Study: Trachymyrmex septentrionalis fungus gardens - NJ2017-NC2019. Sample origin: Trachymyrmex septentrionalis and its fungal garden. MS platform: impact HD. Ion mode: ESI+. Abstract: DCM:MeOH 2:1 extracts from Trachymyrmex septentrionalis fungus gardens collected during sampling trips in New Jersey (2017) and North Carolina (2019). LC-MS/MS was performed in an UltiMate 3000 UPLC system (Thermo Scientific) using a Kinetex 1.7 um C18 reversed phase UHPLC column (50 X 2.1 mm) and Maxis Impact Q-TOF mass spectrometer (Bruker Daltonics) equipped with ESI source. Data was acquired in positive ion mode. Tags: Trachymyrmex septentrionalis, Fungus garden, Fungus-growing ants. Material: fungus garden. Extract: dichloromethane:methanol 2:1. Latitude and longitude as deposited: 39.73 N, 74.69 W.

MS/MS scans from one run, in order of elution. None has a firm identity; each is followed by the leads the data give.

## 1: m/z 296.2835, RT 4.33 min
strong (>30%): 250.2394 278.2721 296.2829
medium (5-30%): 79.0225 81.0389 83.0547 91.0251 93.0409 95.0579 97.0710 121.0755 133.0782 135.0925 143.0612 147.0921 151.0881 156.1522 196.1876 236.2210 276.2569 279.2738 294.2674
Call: Losses from the precursor: H2O to 278.2721.

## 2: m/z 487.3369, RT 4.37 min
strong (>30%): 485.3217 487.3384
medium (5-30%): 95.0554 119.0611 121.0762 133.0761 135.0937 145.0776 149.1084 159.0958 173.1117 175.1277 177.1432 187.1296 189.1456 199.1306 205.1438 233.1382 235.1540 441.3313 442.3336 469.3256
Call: Losses from the precursor: H2O to 469.3256, CH2O2 to 441.3313. By mass alone: 133.0761 C8H9N2+, 121.0762 C7H9N2+.

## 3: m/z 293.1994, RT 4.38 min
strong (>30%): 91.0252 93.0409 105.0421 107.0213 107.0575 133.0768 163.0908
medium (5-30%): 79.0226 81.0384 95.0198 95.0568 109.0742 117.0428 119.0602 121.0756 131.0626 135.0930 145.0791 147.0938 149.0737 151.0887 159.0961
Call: By mass alone: 121.0756 C7H9N2+, 119.0602 C7H7N2+.

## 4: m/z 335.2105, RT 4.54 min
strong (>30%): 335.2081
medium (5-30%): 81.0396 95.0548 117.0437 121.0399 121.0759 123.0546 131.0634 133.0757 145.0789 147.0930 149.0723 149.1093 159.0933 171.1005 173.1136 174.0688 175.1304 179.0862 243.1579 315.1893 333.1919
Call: By mass alone: 133.0757 C8H9N2+, 121.0759 C7H9N2+.

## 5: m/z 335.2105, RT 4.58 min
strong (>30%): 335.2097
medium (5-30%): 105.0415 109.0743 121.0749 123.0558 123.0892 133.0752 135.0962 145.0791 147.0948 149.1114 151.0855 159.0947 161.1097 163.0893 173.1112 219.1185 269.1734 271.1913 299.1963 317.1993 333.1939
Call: Losses from the precursor: H2O to 317.1993.

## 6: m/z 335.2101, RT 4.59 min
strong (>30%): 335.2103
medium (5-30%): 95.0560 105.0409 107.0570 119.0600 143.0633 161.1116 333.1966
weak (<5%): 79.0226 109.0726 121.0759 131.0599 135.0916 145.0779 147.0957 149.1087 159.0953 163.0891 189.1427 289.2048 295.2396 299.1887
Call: Losses from the precursor: 2 H2O to 299.1887, CH2O2 to 289.2048. By mass alone: 135.0916 C8H11N2+, 131.0599 C8H7N2+, 121.0759 C7H9N2+, 119.0600 C7H7N2+.

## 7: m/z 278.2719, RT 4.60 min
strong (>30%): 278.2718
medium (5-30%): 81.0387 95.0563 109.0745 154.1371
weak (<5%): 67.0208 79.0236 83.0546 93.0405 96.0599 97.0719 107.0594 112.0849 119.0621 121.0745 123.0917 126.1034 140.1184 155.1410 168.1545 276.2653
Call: Not annotated.

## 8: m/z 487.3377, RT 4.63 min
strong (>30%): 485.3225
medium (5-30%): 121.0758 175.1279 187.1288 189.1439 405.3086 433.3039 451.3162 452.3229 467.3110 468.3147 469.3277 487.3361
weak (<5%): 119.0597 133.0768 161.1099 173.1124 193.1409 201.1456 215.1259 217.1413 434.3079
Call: Candidate ion formulas, none certain: C25H47N2O7+, score 0.25. Losses from the precursor: 2 H2O to 451.3162. By mass alone: 121.0758 C7H9N2+.

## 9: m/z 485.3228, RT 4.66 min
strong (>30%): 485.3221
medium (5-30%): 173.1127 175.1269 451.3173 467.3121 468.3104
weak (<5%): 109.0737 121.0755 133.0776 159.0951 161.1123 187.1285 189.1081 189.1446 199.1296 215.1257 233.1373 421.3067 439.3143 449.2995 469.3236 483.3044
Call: Losses from the precursor: H2O to 467.3121, CH2O2 + H2O to 421.3067.

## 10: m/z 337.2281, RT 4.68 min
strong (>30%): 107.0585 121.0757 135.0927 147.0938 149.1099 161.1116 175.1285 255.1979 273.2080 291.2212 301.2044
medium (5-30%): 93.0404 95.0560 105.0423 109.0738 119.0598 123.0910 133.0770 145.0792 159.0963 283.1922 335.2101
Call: Losses from the precursor: CH2O2 to 291.2212. By mass alone: 121.0757 C7H9N2+.

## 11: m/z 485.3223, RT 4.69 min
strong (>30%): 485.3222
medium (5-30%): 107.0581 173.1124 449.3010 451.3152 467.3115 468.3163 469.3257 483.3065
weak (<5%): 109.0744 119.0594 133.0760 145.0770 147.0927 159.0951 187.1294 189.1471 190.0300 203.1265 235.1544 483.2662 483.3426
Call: Losses from the precursor: H2O to 467.3115, 2 H2O to 449.3010. By mass alone: 133.0760 C8H9N2+.

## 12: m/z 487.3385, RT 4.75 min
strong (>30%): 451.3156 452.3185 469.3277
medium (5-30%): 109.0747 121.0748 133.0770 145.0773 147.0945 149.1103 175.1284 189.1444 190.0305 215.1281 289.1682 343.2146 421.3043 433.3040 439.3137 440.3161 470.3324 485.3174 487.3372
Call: Losses from the precursor: H2O to 469.3277, 2 H2O to 451.3156.

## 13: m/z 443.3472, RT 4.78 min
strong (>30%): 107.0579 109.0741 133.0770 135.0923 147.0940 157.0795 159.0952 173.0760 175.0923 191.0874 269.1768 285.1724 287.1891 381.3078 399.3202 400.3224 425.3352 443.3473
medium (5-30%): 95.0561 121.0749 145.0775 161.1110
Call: Losses from the precursor: H2O to 425.3352.

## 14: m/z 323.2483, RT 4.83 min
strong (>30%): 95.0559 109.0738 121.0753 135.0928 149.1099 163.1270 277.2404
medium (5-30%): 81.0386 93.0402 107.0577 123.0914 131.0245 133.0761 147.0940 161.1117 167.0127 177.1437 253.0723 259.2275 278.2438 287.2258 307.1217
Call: Losses from the precursor: 2 H2O to 287.2258. By mass alone: 133.0761 C8H9N2+, 123.0914 C7H11N2+.

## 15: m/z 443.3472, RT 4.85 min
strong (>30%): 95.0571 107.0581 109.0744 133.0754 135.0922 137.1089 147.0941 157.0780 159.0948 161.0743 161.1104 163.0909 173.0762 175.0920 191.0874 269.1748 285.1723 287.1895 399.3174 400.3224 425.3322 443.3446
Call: Unknown.

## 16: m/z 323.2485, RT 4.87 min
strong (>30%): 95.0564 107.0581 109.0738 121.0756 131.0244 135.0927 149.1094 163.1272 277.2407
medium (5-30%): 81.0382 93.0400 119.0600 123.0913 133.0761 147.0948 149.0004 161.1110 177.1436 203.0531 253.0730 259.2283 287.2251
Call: By mass alone: 133.0761 C8H9N2+, 123.0913 C7H11N2+, 121.0756 C7H9N2+, 119.0600 C7H7N2+.

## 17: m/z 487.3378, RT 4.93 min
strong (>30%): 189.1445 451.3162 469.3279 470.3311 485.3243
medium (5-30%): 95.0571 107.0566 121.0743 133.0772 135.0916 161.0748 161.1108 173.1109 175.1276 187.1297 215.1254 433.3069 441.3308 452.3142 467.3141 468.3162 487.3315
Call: Losses from the precursor: 2 H2O to 451.3162, CH2O2 to 441.3308. By mass alone: 135.0916 C8H11N2+.

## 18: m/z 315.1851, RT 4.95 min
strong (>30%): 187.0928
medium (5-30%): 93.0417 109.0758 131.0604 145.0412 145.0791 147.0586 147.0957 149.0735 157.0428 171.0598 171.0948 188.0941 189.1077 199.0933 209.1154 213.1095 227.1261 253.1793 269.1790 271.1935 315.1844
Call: Losses from the precursor: CO2 to 271.1935. By mass alone: 131.0604 C8H7N2+, 109.0758 C6H9N2+.

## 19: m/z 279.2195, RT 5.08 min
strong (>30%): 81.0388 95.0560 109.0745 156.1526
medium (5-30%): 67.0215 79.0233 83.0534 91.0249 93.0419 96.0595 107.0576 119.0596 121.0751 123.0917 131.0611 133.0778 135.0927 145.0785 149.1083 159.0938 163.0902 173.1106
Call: By mass alone: 123.0917 C7H11N2+.

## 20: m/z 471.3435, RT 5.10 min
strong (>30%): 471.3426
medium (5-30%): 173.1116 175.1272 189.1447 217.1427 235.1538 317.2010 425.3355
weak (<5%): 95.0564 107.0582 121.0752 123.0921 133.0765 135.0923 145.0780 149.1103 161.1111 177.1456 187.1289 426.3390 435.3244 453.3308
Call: By mass alone: 133.0765 C8H9N2+, 123.0921 C7H11N2+.

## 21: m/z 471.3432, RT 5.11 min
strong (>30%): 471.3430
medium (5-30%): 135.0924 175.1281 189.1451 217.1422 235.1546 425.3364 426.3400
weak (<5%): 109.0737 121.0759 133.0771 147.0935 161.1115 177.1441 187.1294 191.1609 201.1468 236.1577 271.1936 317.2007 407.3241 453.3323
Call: Losses from the precursor: H2O to 453.3323, CH2O2 to 425.3364. By mass alone: 121.0759 C7H9N2+.

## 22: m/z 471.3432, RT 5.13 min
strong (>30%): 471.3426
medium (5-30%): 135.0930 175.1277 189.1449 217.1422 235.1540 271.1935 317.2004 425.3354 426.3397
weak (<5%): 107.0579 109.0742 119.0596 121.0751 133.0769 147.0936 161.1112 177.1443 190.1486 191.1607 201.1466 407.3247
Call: No confident match or formula.
